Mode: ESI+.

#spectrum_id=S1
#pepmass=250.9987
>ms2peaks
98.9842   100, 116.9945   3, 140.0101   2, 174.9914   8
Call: Composition C6H14Cl2O4P+; not identified further. RT = 11.6 min CE 30.

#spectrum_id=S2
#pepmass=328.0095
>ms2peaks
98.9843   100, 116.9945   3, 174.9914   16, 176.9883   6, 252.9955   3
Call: Ion formula probably C9H19Cl3O4P+. The selected precursor is its M+1 isotope peak. RT = 11.6 min CE 30.

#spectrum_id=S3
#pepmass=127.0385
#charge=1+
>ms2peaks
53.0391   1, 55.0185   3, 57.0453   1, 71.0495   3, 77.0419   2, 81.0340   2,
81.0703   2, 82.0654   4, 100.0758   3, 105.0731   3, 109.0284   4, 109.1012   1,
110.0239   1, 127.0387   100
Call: Ion formula probably C6H7O3+. This scan alone may not settle the call. RT = 11.3 min CE 30.

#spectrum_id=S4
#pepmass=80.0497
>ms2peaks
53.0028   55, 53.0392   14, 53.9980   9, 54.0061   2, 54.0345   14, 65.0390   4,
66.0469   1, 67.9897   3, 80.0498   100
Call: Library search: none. Formula: undetermined. Precursor loses HCN to 53.0392. Small ions: 65.0390 C5H5+. RT = 11.1 min CE 30.

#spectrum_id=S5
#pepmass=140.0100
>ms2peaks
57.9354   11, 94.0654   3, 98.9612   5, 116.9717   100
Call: Likely inorganic or metal-containing ion. The spectrum may be mixed. RT = 11.6 min CE 30.

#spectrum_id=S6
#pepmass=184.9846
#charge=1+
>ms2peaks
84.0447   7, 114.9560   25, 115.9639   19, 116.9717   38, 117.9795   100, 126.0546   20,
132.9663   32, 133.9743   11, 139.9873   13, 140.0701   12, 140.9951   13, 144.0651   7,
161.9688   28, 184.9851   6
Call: Likely inorganic or metal-containing ion. RT = 11.2 min CE 30.

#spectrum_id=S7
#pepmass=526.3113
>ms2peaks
88.0384   44 <C3H6NO2+>, 95.0846   11 <C7H11+>, 104.1070   30 <C5H14NO+>, 106.0498   26 <C3H8NO3+>, 155.0097   24 <C3H8O5P+>, 184.0726   43 <C5H15NO4P+>,
185.0761   14, 186.0771   11, 341.3033   100 <C21H41O3+ (C3H8NO6P lost)>, 342.3068   15, 354.2999   10 <C21H40NO3+ (C3H9O6P lost)>, 385.2719   51 <C18H42O6P+ (C6H7NO3 lost)>,
386.2754   10, 421.2692   15 <C21H42O6P+ (C3H7NO3 lost)>
Call: Tentatively the lipid LPS 18:0 (C24H48NO9P, [M+H]+). This scan alone may not settle the call. RT = 11.3 min CE 30.

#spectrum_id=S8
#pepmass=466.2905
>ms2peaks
60.0814   4 <C3H10N+>, 86.0967   15 <C5H12N+>, 104.1070   74 <C5H14NO+>, 124.9995   5 <C2H6O4P+>, 155.0097   4, 184.0726   100 <C5H15NO4P+>,
185.0760   4, 294.3141   52 <C20H40N+ (C2H5O7P lost)>, 295.3173   8, 312.3243   21, 313.3276   4, 392.2903   4,
448.3163   8, 466.2868   18 <precursor>
Call: Ion C22H45NO7P+, likely [M+H]+ of C22H44NO7P; structure open. Likely class: Glycerophospholipids. The spectrum may be mixed. RT = 11.2 min CE 30.

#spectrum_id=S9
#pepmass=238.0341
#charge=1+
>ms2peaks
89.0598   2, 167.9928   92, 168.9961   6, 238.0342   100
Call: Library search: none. Candidate ion formulas, none certain: C11H12NOS2+ 0.64; C10H8NO6+ 0.22. Top candidate: [M+H]+ of C11H11NOS2. RT = 11.7 min CE 30.

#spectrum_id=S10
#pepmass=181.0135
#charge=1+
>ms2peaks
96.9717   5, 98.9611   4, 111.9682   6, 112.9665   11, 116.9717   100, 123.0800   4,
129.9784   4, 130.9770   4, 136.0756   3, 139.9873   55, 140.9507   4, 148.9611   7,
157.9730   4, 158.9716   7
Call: Likely inorganic or metal-containing ion. RT = 11.2 min CE 30.

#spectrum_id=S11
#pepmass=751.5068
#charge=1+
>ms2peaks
67.0547   3, 81.0702   3, 93.0700   2, 95.0856   2, 184.0725   7, 293.1839   3,
302.1848   4 <C17H24N3O2+>, 376.2576   100, 377.2606   13, 387.2871   4, 388.2905   6 <C18H38N5O4+>, 394.2679   3
Call: Ion formula probably C42H67N6O6+. RT = 11.6 min CE 30.

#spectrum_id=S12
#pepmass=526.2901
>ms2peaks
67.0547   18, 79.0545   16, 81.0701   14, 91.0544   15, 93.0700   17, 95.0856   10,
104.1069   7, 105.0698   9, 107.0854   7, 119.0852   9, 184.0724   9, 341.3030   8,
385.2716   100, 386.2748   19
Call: Composition C27H45NO7P+; not identified further. RT = 11.8 min CE 30.

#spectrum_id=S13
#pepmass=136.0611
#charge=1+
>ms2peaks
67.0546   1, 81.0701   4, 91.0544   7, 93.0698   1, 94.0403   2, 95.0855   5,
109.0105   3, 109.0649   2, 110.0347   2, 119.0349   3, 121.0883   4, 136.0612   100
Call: Composition C5H6N5+; not identified further. The spectrum may be mixed. RT = 11.3 min CE 30.

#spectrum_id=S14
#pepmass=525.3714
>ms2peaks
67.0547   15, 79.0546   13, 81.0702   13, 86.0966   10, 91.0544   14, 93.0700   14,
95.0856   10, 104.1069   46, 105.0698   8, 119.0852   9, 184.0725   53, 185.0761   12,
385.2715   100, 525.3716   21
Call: Composition C26H55NO7P+; not identified further. Likely class: Glycerophospholipids. The selected precursor is its M+1 isotope peak. RT = 11.9 min CE 30.

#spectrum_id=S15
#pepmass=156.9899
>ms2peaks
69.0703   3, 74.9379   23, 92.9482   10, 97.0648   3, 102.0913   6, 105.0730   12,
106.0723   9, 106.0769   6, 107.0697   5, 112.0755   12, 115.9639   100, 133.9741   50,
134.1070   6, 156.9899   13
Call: Likely inorganic or metal-containing ion. This scan alone may not settle the call. RT = 11.4 min CE 30.

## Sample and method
Species: Homo sapiens
Sample metadata: material: colorectal cancer cells; treatment: nicotinamide 10 mM for 6 h, then pyruvate deprivation; time: 72 h pyruvate deprivation; method: positive mode, HSS T3 reversed phase; strain: RKO; genotype: wild-type
Project: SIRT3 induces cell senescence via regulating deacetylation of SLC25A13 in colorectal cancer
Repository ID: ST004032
